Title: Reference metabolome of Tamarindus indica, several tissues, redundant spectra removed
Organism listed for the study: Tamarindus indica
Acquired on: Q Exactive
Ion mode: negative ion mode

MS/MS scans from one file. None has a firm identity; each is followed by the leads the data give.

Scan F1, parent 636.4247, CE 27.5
moz=201.1496 height=999 ion=C11H21O3- / moz=255.2330 height=349 ion=C16H31O2- / moz=636.4241 height=219 ion=C32H63NO9P- precursor / moz=78.9590 height=95 ion=O3P- / moz=140.0120 height=46 ion=C2H7NO4P- / moz=155.1442 height=41 ion=C10H19O- / moz=202.1529 height=36 / moz=452.2796 height=34
Result: C32H63NO9P-; most likely C32H64NO9P as [M-H]-. No structure assigned. Likely class: Glycerophospholipids. (p = 0.99).
Ranked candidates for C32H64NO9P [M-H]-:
- CCCCCCCCCCCCCC(=O)OCC(COP(=O)(O)OCCN)OC(=O)CCCCCCCCCCCOC (0.15)
- other (0.85)

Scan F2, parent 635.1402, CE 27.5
moz=281.0454 height=999 ion=C16H9O5- / moz=173.0454 height=505 ion=C7H9O5- / moz=353.0876 height=443 ion=C16H17O9- / moz=443.0770 height=407 ion=C25H15O8- / moz=191.0561 height=377 ion=C7H11O6- / moz=135.0453 height=329 ion=C8H7O2- / moz=161.0244 height=322 ion=C9H5O3- / moz=269.0454 height=251 ion=C15H9O5- / moz=179.0350 height=247 ion=C9H7O4- / moz=93.0345 height=134 ion=C6H5O- / moz=163.0037 height=131 / moz=112.9858 height=116 / moz=417.0972 height=105 / moz=117.0344 height=96 ion=C8H5O- / moz=68.9957 height=93 / moz=61.9883 height=85 / moz=59.0138 height=74 ion=C2H3O2- / moz=85.0295 height=67 ion=C4H5O2- / moz=282.0481 height=55 / moz=385.2602 height=48 / moz=71.0137 height=46 ion=C3H3O2- / moz=444.0762 height=46 / moz=295.0605 height=37 / moz=125.0970 height=32 / moz=133.0295 height=30 / moz=111.0451 height=27 / moz=134.0374 height=27 / moz=171.1026 height=27 / moz=193.0502 height=27 / moz=137.0242 height=26 / moz=173.0232 height=26 / moz=175.0396 height=26 / moz=270.0495 height=23 / moz=87.0092 height=21 / moz=187.0979 height=21 / moz=155.0345 height=20
Result: Tentative composition C32H27O14-. (p = 0.82)

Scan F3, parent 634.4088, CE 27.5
moz=199.1339 height=999 ion=C11H19O3- / moz=255.2329 height=344 ion=C16H31O2- / moz=634.4081 height=145 ion=C32H61NO9P- precursor / moz=78.9591 height=97 ion=O3P- / moz=140.0117 height=47 ion=C2H7NO4P- / moz=452.2780 height=40 ion=C21H43NO7P- / moz=200.1373 height=35 / moz=196.0386 height=23
Result: A weak lead: PE 27:1;O, C32H62NO9P, [M-H]-. (p = 0.72)

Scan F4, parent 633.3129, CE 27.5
moz=573.2911 height=999 ion=C28H45O12- (loss of C2H4O2) / moz=633.3113 height=835 ion=C30H49O14- precursor / moz=125.0973 height=624 ion=C8H13O- / moz=59.0138 height=530 ion=C2H3O2- / moz=61.9884 height=410 / moz=187.0978 height=372 ion=C9H15O4- / moz=183.1390 height=360 ion=C11H19O2- / moz=171.1029 height=356 ion=C9H15O3- / moz=337.2018 height=259 ion=C19H29O5- / moz=355.2115 height=208 / moz=71.0138 height=172 ion=C3H3O2- / moz=319.1908 height=160 / moz=97.0657 height=149 ion=C6H9O- / moz=101.0243 height=140 ion=C4H5O3- / moz=201.1131 height=135 ion=C10H17O4- / moz=155.1074 height=117 ion=C9H15O2- / moz=574.2971 height=116 / moz=123.0816 height=107 ion=C8H11O- / moz=57.0344 height=106 ion=C3H5O- / moz=235.0809 height=93 / moz=139.1125 height=86 ion=C9H15O- / moz=87.0085 height=83 ion=C3H3O3- / moz=113.0246 height=82 ion=C5H5O3- / moz=85.0296 height=80 ion=C4H5O2- / moz=165.0913 height=80 / moz=73.0294 height=76 ion=C3H5O2- / moz=183.1042 height=76 / moz=253.0909 height=74 / moz=89.0244 height=69 ion=C3H5O3- / moz=96.9602 height=68 / moz=153.0917 height=57 ion=C9H13O2- / moz=161.0448 height=50 / moz=202.1161 height=50 / moz=427.2157 height=48 / moz=165.1283 height=47 ion=C11H17O- / moz=316.7397 height=46
Result: Tentative composition C30H49O14-. (p = 0.59)

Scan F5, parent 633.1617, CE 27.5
moz=255.1024 height=999 ion=C16H15O3- / moz=343.0820 height=691 ion=C18H15O7- / moz=327.0874 height=380 ion=C18H15O6- / moz=109.0297 height=325 ion=C6H5O2- / moz=137.0243 height=173 ion=C7H5O3- / moz=108.0216 height=161 ion=C6H4O2-• / moz=227.0715 height=146 ion=C14H11O3- / moz=226.0638 height=141 ion=C14H10O3-• / moz=289.0720 height=133 ion=C15H13O6- / moz=93.0346 height=117 ion=C6H5O- / moz=125.0244 height=92 ion=C6H5O3- / moz=191.0558 height=75 ion=C7H11O6- / moz=122.0375 height=73 / moz=256.1059 height=73 / moz=135.0449 height=70 ion=C8H7O2- / moz=173.0452 height=59 ion=C7H9O5- / moz=255.0750 height=54 / moz=123.0455 height=53 ion=C7H7O2- / moz=343.0406 height=50 / moz=115.0037 height=48 ion=C4H3O4- / moz=253.0876 height=48 ion=C16H13O3- / moz=163.0399 height=44 ion=C9H7O3- / moz=119.0501 height=42 ion=C8H7O- / moz=143.0502 height=42 ion=C10H7O- / moz=299.0914 height=42 / moz=481.0762 height=41 / moz=179.0349 height=40 ion=C9H7O4- / moz=71.0136 height=39 / moz=133.0291 height=35 / moz=265.0858 height=33 / moz=501.1400 height=32 / moz=578.8306 height=32 / moz=121.0299 height=31 / moz=61.9883 height=30 / moz=175.0397 height=30 / moz=59.0137 height=28
Result: Tentative composition C33H29O13-. (p = 0.57)

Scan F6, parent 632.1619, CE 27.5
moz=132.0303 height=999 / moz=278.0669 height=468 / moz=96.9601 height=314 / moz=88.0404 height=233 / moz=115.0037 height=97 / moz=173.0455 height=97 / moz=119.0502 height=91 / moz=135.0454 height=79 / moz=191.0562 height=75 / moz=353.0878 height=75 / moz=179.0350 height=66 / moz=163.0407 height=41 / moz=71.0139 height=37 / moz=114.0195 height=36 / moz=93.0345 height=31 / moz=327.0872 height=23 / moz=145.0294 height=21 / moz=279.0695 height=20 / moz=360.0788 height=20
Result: Small ions: 115.0037 C4H3O4-, 88.0404 C3H6NO2-.

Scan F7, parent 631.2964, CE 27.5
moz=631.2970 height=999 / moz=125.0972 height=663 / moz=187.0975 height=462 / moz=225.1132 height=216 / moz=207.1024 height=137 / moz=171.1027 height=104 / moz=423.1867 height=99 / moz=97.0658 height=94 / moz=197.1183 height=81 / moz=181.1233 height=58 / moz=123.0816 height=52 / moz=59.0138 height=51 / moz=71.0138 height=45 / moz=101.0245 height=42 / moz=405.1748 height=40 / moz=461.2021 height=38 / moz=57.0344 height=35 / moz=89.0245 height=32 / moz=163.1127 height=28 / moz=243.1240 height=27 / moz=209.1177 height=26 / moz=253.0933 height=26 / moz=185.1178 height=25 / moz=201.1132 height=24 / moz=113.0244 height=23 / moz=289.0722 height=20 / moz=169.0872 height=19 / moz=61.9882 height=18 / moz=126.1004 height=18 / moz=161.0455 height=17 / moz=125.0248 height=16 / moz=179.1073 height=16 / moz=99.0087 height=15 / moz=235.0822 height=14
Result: Candidate ion formulas, none certain: C30H47O14- 0.86. If C30H47O14-: assigned ions: 423.1867 C18H31O11-, 243.1240 C12H19O5-, 225.1132 C12H17O4-, 207.1024 C12H15O3-, 197.1183 C11H17O3-, 187.0975 C9H15O4-, 181.1233 C11H17O2-, 171.1027 C9H15O3-, 163.1127 C11H15O-, 125.0972 C8H13O-, 123.0816 C8H11O-, 101.0245 C4H5O3-, 97.0658 C6H9O-, 89.0245 C3H5O3-, 71.0138 C3H3O2-, 59.0138 C2H3O2-, 57.0344 C3H5O-.

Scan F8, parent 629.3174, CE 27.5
moz=629.3171 height=999 ion=C31H49O13- precursor / moz=125.0972 height=906 ion=C8H13O- / moz=187.0975 height=675 ion=C9H15O4- / moz=423.1870 height=180 ion=C18H31O11- / moz=97.0657 height=125 ion=C6H9O- / moz=223.1339 height=99 ion=C13H19O3- / moz=59.0138 height=65 ion=C2H3O2- / moz=123.0815 height=63 ion=C8H11O- / moz=71.0139 height=49 ion=C3H3O2- / moz=405.1769 height=49 ion=C18H29O10- / moz=89.0244 height=47 ion=C3H5O3- / moz=61.9882 height=33 / moz=169.0866 height=30 / moz=113.0244 height=26 / moz=253.0924 height=26 / moz=101.0241 height=25 / moz=195.1386 height=25 / moz=57.0343 height=23 / moz=205.1232 height=21 / moz=126.1004 height=20 / moz=197.1180 height=20 / moz=261.1338 height=20 / moz=143.1078 height=19 / moz=197.1551 height=19
Result: Tentative composition C31H49O13-. (p = 0.51)

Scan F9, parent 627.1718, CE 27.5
moz=173.0453 height=999 ion=C7H9O5- / moz=191.0555 height=361 ion=C7H11O6- / moz=337.0940 height=340 ion=C16H17O8- / moz=93.0347 height=227 ion=C6H5O- / moz=163.0405 height=216 ion=C9H7O3- / moz=119.0503 height=164 ion=C8H7O- / moz=180.0428 height=86 / moz=123.0140 height=76 / moz=252.0417 height=76 / moz=111.0457 height=73 ion=C6H7O2- / moz=155.0357 height=72 ion=C7H7O4- / moz=52.9674 height=66
Result: Tentative composition C31H31O14-. (p = 0.51)

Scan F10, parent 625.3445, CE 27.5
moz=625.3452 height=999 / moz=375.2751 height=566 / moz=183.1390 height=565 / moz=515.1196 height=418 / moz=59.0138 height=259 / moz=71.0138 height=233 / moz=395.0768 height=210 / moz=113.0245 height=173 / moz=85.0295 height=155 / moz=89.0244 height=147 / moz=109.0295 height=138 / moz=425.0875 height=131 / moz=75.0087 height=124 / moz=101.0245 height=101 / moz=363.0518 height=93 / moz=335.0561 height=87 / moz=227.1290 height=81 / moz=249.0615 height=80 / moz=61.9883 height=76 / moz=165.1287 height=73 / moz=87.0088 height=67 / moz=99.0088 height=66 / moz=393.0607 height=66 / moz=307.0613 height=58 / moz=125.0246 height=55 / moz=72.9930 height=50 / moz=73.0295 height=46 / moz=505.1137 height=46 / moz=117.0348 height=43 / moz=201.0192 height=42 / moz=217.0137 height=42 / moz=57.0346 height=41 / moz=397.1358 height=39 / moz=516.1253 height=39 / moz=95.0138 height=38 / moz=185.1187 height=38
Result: Small ions: 165.1287 C11H17O-, 125.0246 C6H5O3-, 113.0245 C5H5O3-, 109.0295 C6H5O2-, 101.0245 C4H5O3-, 99.0088 C4H3O3-, 95.0138 C5H3O2-, 89.0244 C3H5O3-, 87.0088 C3H3O3-, 85.0295 C4H5O2-, 75.0087 C2H3O3-, 73.0295 C3H5O2-, 72.9930 C2HO3-, 71.0138 C3H3O2-, 59.0138 C2H3O2-, 57.0346 C3H5O-.

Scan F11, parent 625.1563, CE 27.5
moz=515.1191 height=999 ion=C25H23O12- / moz=395.0769 height=559 ion=C21H15O8- / moz=109.0295 height=313 ion=C6H5O2- / moz=425.0875 height=313 ion=C22H17O9- / moz=363.0508 height=264 ion=C20H11O7- / moz=625.1559 height=225 ion=C31H29O14- precursor / moz=191.0562 height=188 ion=C7H11O6- / moz=393.0613 height=172 ion=C21H13O8- / moz=335.0554 height=145 / moz=307.0611 height=141 ion=C18H11O5- / moz=217.0141 height=107 / moz=201.0192 height=103 / moz=231.0297 height=93 ion=C12H7O5- / moz=505.1143 height=90 ion=C27H21O10- / moz=497.1098 height=88 ion=C25H21O11- / moz=117.0347 height=86 ion=C8H5O- / moz=334.0477 height=78 / moz=516.1234 height=76 / moz=125.0246 height=72 ion=C6H5O3- / moz=243.0292 height=62 / moz=215.0351 height=56 ion=C12H7O4- / moz=245.0091 height=47 / moz=213.0191 height=46 / moz=365.0663 height=44 ion=C20H13O7- / moz=333.0411 height=41 / moz=366.0349 height=41 / moz=85.0293 height=40 ion=C4H5O2- / moz=273.0408 height=39 / moz=396.0802 height=39 / moz=59.0137 height=38 / moz=293.0445 height=37 / moz=407.0771 height=37 / moz=161.0237 height=35 / moz=353.0634 height=34 / moz=367.0827 height=34 / moz=321.0400 height=32
Result: Tentative composition C31H29O14-. (p = 0.83)

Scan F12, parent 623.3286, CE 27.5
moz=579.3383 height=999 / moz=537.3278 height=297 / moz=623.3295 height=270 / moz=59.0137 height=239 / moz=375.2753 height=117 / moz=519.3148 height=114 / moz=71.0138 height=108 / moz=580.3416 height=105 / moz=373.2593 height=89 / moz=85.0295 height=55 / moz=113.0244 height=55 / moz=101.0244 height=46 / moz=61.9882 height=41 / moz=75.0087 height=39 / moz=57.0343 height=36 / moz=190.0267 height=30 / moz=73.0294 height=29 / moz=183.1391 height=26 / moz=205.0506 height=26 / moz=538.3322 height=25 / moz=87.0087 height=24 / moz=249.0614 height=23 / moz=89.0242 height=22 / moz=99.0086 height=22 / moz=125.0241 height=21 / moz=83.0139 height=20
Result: Precursor loses C3H2O3 to 537.3278. Small ions: 113.0244 C5H5O3-, 85.0295 C4H5O2-, 71.0138 C3H3O2-, 59.0137 C2H3O2-.

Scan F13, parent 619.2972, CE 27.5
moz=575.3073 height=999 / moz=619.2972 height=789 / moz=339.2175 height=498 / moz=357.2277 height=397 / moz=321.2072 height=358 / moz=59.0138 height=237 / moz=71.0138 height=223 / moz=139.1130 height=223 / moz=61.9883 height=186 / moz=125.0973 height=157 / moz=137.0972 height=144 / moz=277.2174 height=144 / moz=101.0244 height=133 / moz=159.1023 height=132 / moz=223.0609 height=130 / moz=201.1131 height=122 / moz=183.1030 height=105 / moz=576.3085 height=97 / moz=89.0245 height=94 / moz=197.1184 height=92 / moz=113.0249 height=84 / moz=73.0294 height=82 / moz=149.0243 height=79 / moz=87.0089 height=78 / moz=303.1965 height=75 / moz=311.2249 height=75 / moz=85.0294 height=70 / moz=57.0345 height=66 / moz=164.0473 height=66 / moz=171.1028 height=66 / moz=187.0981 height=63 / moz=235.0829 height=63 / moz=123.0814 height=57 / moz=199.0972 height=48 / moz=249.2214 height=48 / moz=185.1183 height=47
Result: Precursor loses CO2 to 575.3073. Small ions: 171.1028 C9H15O3-, 149.0243 C8H5O3-, 139.1130 C9H15O-, 137.0972 C9H13O-, 125.0973 C8H13O-, 123.0814 C8H11O-, 113.0249 C5H5O3-, 101.0244 C4H5O3-, 89.0245 C3H5O3-, 87.0089 C3H3O3-, 85.0294 C4H5O2-, 73.0294 C3H5O2-, 71.0138 C3H3O2-, 59.0138 C2H3O2-, 57.0345 C3H5O-.

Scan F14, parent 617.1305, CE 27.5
moz=327.0509 height=999 ion=C17H11O7- / moz=165.0194 height=503 ion=C8H5O4- / moz=177.0193 height=412 ion=C9H5O4- / moz=289.0719 height=306 ion=C15H13O6- / moz=161.0246 height=275 ion=C9H5O3- / moz=149.0245 height=180 ion=C8H5O3- / moz=167.0350 height=172 ion=C8H7O4- / moz=137.0246 height=169 ion=C7H5O3- / moz=273.0769 height=167 ion=C15H13O5- / moz=163.0039 height=147 / moz=123.0453 height=145 ion=C7H7O2- / moz=109.0297 height=140 ion=C6H5O2- / moz=125.0245 height=127 ion=C6H5O3- / moz=617.1260 height=116 ion=C32H25O13- precursor / moz=176.0115 height=97 / moz=151.0403 height=87 ion=C8H7O3- / moz=581.1878 height=87 / moz=205.0141 height=81 / moz=203.0712 height=72 ion=C12H11O3- / moz=465.0815 height=69 / moz=328.0552 height=65 / moz=121.0296 height=64 ion=C7H5O2- / moz=61.9883 height=63 / moz=190.0274 height=62 / moz=309.0402 height=60 ion=C17H9O6- / moz=245.0824 height=58 ion=C14H13O4- / moz=179.0354 height=56 ion=C9H7O4- / moz=145.0299 height=54 ion=C9H5O2- / moz=59.0138 height=50 ion=C2H3O2- / moz=133.0296 height=47 ion=C8H5O2- / moz=218.0215 height=46 / moz=81.0346 height=39 / moz=93.0345 height=39 / moz=163.0402 height=39 / moz=164.0110 height=39 / moz=139.0399 height=38
Result: Tentative composition C32H25O13-. (p = 0.83)

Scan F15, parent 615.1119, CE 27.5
moz=579.1356 height=999 ion=C26H27O15- (loss of HCl) / moz=309.0404 height=839 ion=C17H9O6- / moz=327.0509 height=759 ion=C17H11O7- / moz=357.0612 height=307 ion=C18H13O8- / moz=429.0827 height=217 ion=C21H17O10- / moz=297.0400 height=174 ion=C16H9O6- / moz=459.0928 height=152 / moz=298.0481 height=143 ion=C16H10O6-• / moz=133.0295 height=129 ion=C8H5O2- / moz=299.0560 height=105 ion=C16H11O6- / moz=307.1389 height=81 / moz=580.1421 height=80 / moz=61.9883 height=71 / moz=285.0388 height=70 ion=C9H14ClO8- / moz=59.0138 height=68 ion=C2H3O2- / moz=284.0324 height=53 / moz=71.0138 height=51 ion=C3H3O2- / moz=310.0440 height=46 / moz=339.0505 height=42 ion=C18H11O7- / moz=175.0038 height=39 / moz=311.0571 height=33 / moz=328.0544 height=33 / moz=267.0306 height=32 / moz=145.0868 height=28 / moz=149.0244 height=28 / moz=137.0249 height=27 / moz=358.0655 height=26 / moz=449.1072 height=26 / moz=173.0251 height=23 / moz=89.0244 height=22 / moz=125.0247 height=21 / moz=165.0194 height=21 / moz=253.0503 height=21 / moz=191.0347 height=20
Result: [M+Cl]- of C26H28O15; probably 2''-O-beta-D-Xylopyranosylorientin, O=c1cc(-c2ccc(O)c(O)c2)oc2c(C3OC(CO)C(O)C(O)C3OC3OCC(O)C(O)C3O)c(O)cc(O)c12 or a near isomer. Likely class: Flavonoids. (p = 0.87).
Ranked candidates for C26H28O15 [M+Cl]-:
- 2''-O-beta-D-Xylopyranosylorientin, O=c1cc(-c2ccc(O)c(O)c2)oc2c(C3OC(CO)C(O)C(O)C3OC3OCC(O)C(O)C3O)c(O)cc(O)c12 (0.13)
- other (0.87)

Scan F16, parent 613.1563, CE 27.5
moz=451.1011 height=999 / moz=341.0666 height=923 ion=C18H13O7- / moz=189.0193 height=556 / moz=217.0142 height=450 / moz=177.0193 height=267 ion=C9H5O4- / moz=613.1591 height=261 ion=C30H29O14- precursor / moz=109.0296 height=229 ion=C6H5O2- / moz=219.0299 height=165 ion=C11H7O5- / moz=123.0452 height=163 ion=C7H7O2- / moz=231.0297 height=132 ion=C12H7O5- / moz=190.0270 height=128 ion=C10H6O4-• / moz=151.0401 height=127 ion=C8H7O3- / moz=191.0351 height=124 ion=C10H7O4- / moz=216.0061 height=83 / moz=161.0247 height=82 ion=C9H5O3- / moz=203.0353 height=79 ion=C11H7O4- / moz=61.9883 height=74 / moz=452.1026 height=61 / moz=289.0716 height=49 ion=C15H13O6- / moz=137.0247 height=44 ion=C7H5O3- / moz=147.0451 height=44 ion=C9H7O2- / moz=342.0686 height=44 / moz=205.0503 height=38 / moz=135.0454 height=35 / moz=163.0408 height=35 / moz=218.0193 height=34 / moz=59.0137 height=31 / moz=133.0290 height=31 / moz=121.0293 height=29 / moz=125.0241 height=29 / moz=323.0541 height=29 / moz=165.0188 height=28 / moz=71.0137 height=27 / moz=149.0236 height=25 / moz=159.0448 height=25 / moz=145.0294 height=23
Result: The ion is C30H29O14-. Likely class: Flavonoids. (p = 1.00)
